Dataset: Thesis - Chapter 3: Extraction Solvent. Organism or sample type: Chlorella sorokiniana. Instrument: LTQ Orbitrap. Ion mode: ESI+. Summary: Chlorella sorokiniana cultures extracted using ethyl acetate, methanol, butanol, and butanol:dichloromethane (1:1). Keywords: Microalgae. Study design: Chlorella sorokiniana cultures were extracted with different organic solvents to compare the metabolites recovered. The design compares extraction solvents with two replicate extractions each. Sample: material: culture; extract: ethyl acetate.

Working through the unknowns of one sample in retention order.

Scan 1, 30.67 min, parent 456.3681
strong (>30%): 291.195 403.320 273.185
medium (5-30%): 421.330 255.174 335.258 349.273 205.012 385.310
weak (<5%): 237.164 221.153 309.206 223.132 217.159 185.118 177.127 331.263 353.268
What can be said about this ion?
Likely formula C26H46O5 ([M+NH4]+, ion C26H50NO5+). Some main peaks are unassigned, so the spectrum may be mixed.

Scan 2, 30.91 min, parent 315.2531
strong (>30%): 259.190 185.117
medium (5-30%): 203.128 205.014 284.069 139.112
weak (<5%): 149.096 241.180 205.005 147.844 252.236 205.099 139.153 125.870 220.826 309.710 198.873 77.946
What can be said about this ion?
[M+H]+ of C18H34O4; best candidate, uncertain: Dibutyl sebacate, CCCCOC(=O)CCCCCCCCC(=O)OCCCC. Class: Fatty Acyls.
Fragment ions: 139.112 C9H15O+ loss of C9H20O3; 185.117 C10H17O3+ loss of C8H18O; 203.128 C10H19O4+ loss of C8H16; 259.190 C14H27O4+ loss of C4H8
Possible structures for C18H34O4 [M+H]+ (probability): Dibutyl sebacate, CCCCOC(=O)CCCCCCCCC(=O)OCCCC (0.64); not listed (0.36)

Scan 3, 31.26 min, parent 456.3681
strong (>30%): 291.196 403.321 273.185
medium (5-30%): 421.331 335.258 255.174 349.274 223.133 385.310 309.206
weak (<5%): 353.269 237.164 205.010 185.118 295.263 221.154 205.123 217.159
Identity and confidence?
Likely formula C26H46O5 ([M+NH4]+, ion C26H50NO5+). Some main peaks are unassigned, so the spectrum may be mixed.

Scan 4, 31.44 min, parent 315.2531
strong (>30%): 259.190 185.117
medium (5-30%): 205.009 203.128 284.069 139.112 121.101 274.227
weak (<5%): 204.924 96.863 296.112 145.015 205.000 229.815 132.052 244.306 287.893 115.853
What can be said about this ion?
[M+H]+ of C18H34O4; best candidate, uncertain: Dibutyl sebacate, CCCCOC(=O)CCCCCCCCC(=O)OCCCC. Class: Fatty Acyls. A better scan would help confirm this.
Fragment ions: 121.101 C9H13+ loss of C9H22O4; 139.112 C9H15O+ loss of C9H20O3; 185.117 C10H17O3+ loss of C8H18O; 203.128 C10H19O4+ loss of C8H16; 259.190 C14H27O4+ loss of C4H8
Possible structures for C18H34O4 [M+H]+ (probability): Dibutyl sebacate, CCCCOC(=O)CCCCCCCCC(=O)OCCCC (0.52); CC(C)COC(=O)C(CC(C)C)(C(=O)OCC(C)C)C(C)C (0.04); bis(2-methylpropyl) decanedioate, CC(C)COC(=O)CCCCCCCCC(=O)OCC(C)C (0.03); not listed (0.41)

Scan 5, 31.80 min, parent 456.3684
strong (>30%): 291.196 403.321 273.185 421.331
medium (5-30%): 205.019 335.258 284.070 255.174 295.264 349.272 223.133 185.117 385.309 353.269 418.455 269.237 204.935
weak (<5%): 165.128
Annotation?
Likely formula C26H46O5 ([M+NH4]+, ion C26H50NO5+). Some main peaks are unassigned, so the spectrum may be mixed.

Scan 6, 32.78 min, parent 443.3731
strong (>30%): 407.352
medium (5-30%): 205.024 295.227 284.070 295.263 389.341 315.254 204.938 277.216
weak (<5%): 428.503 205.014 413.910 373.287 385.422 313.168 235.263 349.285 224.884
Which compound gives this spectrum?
Ranked ion formulas (unconfirmed): C26H51O5+ (score 0.44, explains 33%). Precursor loses 2 H2O to 407.352.

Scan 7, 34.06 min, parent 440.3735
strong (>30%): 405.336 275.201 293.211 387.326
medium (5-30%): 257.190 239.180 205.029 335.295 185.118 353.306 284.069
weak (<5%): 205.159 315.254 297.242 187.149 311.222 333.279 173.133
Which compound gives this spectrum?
Ranked ion formulas (unconfirmed): C26H50NO4+ (score 0.47, explains 55%). Precursor loses H2O + NH3 to 405.336.

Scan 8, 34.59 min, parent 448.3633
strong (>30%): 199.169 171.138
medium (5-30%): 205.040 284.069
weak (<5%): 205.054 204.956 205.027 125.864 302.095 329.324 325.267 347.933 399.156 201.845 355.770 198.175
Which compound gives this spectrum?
Ranked ion formulas (unconfirmed): C24H50NO6+ (score 0.32, explains 41%). Small ions: 171.138 C10H19O2+.

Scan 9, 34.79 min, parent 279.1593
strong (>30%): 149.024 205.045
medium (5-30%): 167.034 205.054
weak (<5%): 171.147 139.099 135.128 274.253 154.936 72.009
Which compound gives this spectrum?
Ion formula probably C16H23O4+. Class: Benzene and substituted derivatives.
Fragment ions: 167.034 C8H7O4+ loss of C8H16
Possible structures for C16H22O4 [M+H]+ (probability): Diisobutyl phthalate, CC(C)COC(=O)c1ccccc1C(=O)OCC(C)C (0.15); not listed (0.85)

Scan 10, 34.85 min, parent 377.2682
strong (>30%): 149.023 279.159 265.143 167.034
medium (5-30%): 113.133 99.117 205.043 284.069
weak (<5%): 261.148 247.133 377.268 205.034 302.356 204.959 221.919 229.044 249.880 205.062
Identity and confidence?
Tentatively 2-O-decyl 1-O-pentyl benzene-1,2-dicarboxylate, CCCCCCCCCCOC(=O)c1ccccc1C(=O)OCCCCC or a related isomer (C23H36O4, [M+H]+). Class: Benzene and substituted derivatives.
Fragment ions: 99.117 C7H15+; 113.133 C8H17+; 167.034 C8H7O4+; 261.148 C16H21O3+ loss of C7H16O; 265.143 C15H21O4+ loss of C8H16; 279.159 C16H23O4+ loss of C7H14; 377.268 C23H37O4+ (precursor)

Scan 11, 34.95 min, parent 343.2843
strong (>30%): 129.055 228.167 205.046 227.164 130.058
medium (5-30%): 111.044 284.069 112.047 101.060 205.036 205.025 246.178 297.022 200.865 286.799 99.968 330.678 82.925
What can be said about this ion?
Small ions: 129.055 C6H9O3+, 111.044 C6H7O2+, 101.060 C5H9O2+.

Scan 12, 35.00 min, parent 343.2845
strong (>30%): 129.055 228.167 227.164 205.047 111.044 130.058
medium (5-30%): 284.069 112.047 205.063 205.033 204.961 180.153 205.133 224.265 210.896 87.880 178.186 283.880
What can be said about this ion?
Small ions: 129.055 C6H9O3+, 111.044 C6H7O2+.

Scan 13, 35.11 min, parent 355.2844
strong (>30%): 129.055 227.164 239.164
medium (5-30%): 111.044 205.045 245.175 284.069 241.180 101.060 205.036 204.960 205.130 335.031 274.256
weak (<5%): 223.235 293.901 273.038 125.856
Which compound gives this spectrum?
Ion formula probably C21H39O4+.
Fragment ions: 101.060 C5H9O2+; 111.044 C6H7O2+; 129.055 C6H9O3+; 227.164 C13H23O3+ loss of C8H16O; 239.164 C14H23O3+ loss of C7H16O; 241.180 C14H25O3+ loss of C7H14O; 245.175 C13H25O4+ loss of C8H14

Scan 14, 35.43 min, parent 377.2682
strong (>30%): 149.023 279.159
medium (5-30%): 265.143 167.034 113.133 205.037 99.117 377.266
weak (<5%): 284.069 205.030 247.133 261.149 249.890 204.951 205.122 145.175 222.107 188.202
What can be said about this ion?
Tentatively 2-O-decyl 1-O-pentyl benzene-1,2-dicarboxylate, CCCCCCCCCCOC(=O)c1ccccc1C(=O)OCCCCC or a related isomer (C23H36O4, [M+H]+).
Fragment ions: 99.117 C7H15+; 113.133 C8H17+; 167.034 C8H7O4+; 265.143 C15H21O4+ loss of C8H16; 279.159 C16H23O4+ loss of C7H14; 377.266 C23H37O4+ (precursor)

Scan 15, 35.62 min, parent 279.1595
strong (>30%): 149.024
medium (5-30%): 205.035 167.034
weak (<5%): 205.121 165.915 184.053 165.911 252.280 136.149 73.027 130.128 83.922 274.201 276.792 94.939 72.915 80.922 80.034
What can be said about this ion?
Ion formula probably C16H23O4+. Possibly formed in the source.
Fragment ions: 167.034 C8H7O4+ loss of C8H16
